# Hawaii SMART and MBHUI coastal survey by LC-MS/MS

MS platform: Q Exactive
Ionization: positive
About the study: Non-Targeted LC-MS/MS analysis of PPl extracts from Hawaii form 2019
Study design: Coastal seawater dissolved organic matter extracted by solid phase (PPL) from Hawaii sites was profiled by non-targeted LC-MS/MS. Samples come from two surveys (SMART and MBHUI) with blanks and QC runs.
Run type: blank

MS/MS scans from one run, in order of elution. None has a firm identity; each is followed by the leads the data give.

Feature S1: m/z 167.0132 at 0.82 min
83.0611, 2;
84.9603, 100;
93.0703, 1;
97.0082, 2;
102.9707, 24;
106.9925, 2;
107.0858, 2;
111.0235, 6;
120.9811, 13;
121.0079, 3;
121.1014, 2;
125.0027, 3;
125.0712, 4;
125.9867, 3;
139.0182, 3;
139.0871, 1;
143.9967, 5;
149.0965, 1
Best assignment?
Likely inorganic or metal-containing ion. Estimated probability 0.80.

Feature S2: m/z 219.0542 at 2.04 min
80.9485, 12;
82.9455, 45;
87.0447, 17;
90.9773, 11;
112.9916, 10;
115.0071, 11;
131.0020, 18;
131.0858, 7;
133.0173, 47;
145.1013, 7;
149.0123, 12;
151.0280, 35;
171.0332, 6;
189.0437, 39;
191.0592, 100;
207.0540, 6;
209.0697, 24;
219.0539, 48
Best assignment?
Likely calcium adduct ion: CaC7H15O5+. Estimated probability 0.54.

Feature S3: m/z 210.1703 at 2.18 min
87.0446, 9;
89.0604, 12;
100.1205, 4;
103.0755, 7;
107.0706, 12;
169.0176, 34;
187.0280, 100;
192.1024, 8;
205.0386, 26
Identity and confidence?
Tentative composition C9H24NO4+. This ion alone may not settle the call. Some main peaks are unassigned, so the spectrum may be mixed.

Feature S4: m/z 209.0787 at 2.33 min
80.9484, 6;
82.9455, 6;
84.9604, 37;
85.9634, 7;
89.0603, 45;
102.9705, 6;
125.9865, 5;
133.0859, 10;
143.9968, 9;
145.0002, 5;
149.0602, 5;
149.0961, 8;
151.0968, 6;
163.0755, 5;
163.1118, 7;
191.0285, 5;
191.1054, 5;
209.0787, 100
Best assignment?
Tentative composition C9H14NaO4+. This spectrum alone may not be enough to confirm it.

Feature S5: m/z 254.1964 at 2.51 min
82.9456, 9;
84.9605, 6;
87.0447, 20 = C4H7O2+;
89.0603, 90 = C4H9O2+;
90.0639, 4;
103.0394, 13 = C4H7O3+;
103.0759, 13 = C5H11O2+;
104.0431, 7;
107.0708, 4 = C4H11O3+;
121.0859, 4;
133.0861, 51 = C6H13O3+;
147.1023, 6;
151.0967, 46 = C6H15O4+;
191.1277, 4 = C9H19O4+ (C2H9NO lost);
197.1137, 3;
209.1386, 100 = C9H21O5+ (C2H7N lost);
212.9467, 7;
230.9575, 6
Annotation?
C11H28NO5+; most likely C11H24O5 as [M+NH4]+. No structure assigned. Estimated probability 0.73.

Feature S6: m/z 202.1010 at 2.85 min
76.0223, 4;
103.0328, 3;
118.0068, 2;
120.0573, 3;
146.0384, 25 = C4H8N3OS+ (C4H8 lost);
174.0697, 100 = C6H12N3OS+ (C2H4 lost);
202.1010, 81 = precursor
Which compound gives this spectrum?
C8H16N3OS+; most likely C8H15N3OS as [M+H]+. No structure assigned. Estimated probability 0.82.
Candidates for C8H15N3OS [M+H]+, with the chance of each: CCN=c1sn(CC)c(=O)n1CC (in silico): 0.07; CCn1c(=O)n(CC)n(CC)c1=S (in silico): 0.04; something else: 0.89

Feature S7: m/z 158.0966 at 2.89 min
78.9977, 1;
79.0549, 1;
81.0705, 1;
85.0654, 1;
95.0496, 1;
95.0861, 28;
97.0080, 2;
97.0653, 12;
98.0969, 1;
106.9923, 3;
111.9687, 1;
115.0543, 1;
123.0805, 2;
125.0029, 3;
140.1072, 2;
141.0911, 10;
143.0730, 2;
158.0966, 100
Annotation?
Tentative composition C11H12N+.

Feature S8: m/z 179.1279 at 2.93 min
89.0603, 100 = C4H9O2+ (C4H10O2 lost);
91.0548, 3;
103.0757, 7 = C5H11O2+ (C3H8O2 lost);
105.0708, 7;
107.0708, 3;
107.0858, 3;
109.0290, 4;
109.0645, 3;
117.0914, 67 = C6H13O2+ (C2H6O2 lost);
119.0498, 4;
133.0650, 6;
133.0861, 12 = C6H13O3+ (C2H6O lost);
133.1016, 9;
137.0598, 5;
151.0759, 4;
161.0596, 6;
161.0959, 6;
179.1290, 5 = precursor
Identity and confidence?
[M+H]+ of C8H18O4; a weak lead is 2-[2-(2-Ethoxyethoxy)ethoxy]ethanol, CCOCCOCCOCCO or something close to it. Estimated probability 0.56.
Candidates for C8H18O4 [M+H]+, with the chance of each: 2-[2-(2-Ethoxyethoxy)ethoxy]ethanol, CCOCCOCCOCCO: 0.27; something else: 0.73

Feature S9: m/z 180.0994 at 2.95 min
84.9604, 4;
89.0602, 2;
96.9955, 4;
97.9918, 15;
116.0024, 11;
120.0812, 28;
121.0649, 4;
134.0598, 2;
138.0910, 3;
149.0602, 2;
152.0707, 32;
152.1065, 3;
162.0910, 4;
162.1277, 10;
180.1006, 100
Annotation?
Low-mass fragments fit 89.0602 C4H9O2+. No confident formula. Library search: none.

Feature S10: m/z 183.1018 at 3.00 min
93.0705, 18 = C7H9+ (C3H6O3 lost);
95.0862, 25 = C7H11+ (C3H4O3 lost);
97.0654, 20 = C6H9O+ (C4H6O2 lost);
99.0446, 68 = C5H7O2+ (C5H8O lost);
109.1016, 12 = C8H13+ (C2H2O3 lost);
113.9641, 100;
119.0858, 14 = C9H11+ (CH2O2 + H2O lost);
123.0807, 36 = C8H11O+ (C2H4O2 lost);
125.0600, 47 = C7H9O2+ (C3H6O lost);
127.0756, 14 = C7H11O2+ (C3H4O lost);
131.9745, 33;
137.0963, 34 = C9H13O+ (CH2O2 lost);
141.9589, 18;
147.0805, 14 = C10H11O+ (2 H2O lost);
155.1067, 20 = C9H15O2+ (CO lost);
159.9693, 14;
165.0912, 42 = C10H13O2+ (H2O lost);
183.1018, 35 = precursor
Identity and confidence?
C10H15O3+; most likely C10H14O3 as [M+H]+. No structure assigned. Estimated probability 0.84.

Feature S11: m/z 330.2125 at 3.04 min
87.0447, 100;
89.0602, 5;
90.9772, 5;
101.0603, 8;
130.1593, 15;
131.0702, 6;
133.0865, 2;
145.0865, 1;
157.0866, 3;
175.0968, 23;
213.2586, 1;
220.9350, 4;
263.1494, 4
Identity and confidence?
Low-mass fragments fit 130.1593 C8H20N+, 101.0603 C5H9O2+, 87.0447 C4H7O2+. No confident formula. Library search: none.

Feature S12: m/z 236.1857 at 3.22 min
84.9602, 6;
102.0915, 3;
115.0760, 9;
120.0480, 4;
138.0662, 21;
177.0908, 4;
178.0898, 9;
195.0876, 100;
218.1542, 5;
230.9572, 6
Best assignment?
No confident formula. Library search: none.

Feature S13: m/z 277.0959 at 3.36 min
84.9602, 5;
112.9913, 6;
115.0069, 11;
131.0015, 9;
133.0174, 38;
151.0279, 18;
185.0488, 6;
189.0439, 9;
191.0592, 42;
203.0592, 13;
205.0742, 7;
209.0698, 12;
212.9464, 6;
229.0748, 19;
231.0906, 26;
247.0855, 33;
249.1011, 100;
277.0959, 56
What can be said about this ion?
Likely calcium adduct ion: CaC10H21O6+. Estimated probability 0.95.

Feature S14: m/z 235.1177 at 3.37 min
83.0498, 15 = C5H7O+;
85.0652, 1;
89.0237, 2;
89.0603, 7 = C4H9O2+;
101.0602, 35 = C5H9O2+;
107.0705, 4;
111.0444, 55 = C6H7O2+;
127.0757, 3;
129.0549, 28 = C6H9O3+;
147.0653, 7 = C6H11O4+ (C4H8O2 lost);
152.9474, 2;
155.0704, 62 = C8H11O3+ (C2H8O3 lost);
170.9580, 2;
173.0810, 100 = C8H13O4+ (C2H6O2 lost);
175.1119, 1;
189.1272, 1;
199.0964, 6 = C10H15O4+ (2 H2O lost);
217.1071, 48 = C10H17O5+ (H2O lost)
What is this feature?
[M+H]+ of C10H18O6; best candidate, uncertain: 6-[2-(2-hydroxyethoxy)ethoxy]-6-oxohexanoic acid, O=C(O)CCCCC(=O)OCCOCCO. Estimated probability 0.53.
Candidates for C10H18O6 [M+H]+, with the chance of each: 6-[2-(2-hydroxyethoxy)ethoxy]-6-oxohexanoic acid, O=C(O)CCCCC(=O)OCCOCCO: 0.53; bis(2-hydroxyethyl) hexanedioate, O=C(CCCCC(=O)OCCO)OCCO: 0.18; something else: 0.29

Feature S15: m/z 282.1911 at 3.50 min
87.0447, 7 = C4H7O2+;
89.0238, 6 = C3H5O3+;
89.0603, 100 = C4H9O2+;
101.0597, 3;
115.0756, 28 = C6H11O2+;
133.0861, 41 = C6H13O3+;
159.1014, 3;
177.1123, 25 = C8H17O4+;
256.2812, 2;
265.1639, 2;
266.2208, 2;
282.1909, 42 = precursor
What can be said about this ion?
Likely 18-Crown-6, C1COCCOCCOCCOCCOCCO1 (C12H24O6, [M+NH4]+). Class: Organooxygen compounds. Estimated probability 0.78.
Candidates for C12H24O6 [M+NH4]+, with the chance of each: 18-Crown-6, C1COCCOCCOCCOCCOCCO1: 0.78; something else: 0.22
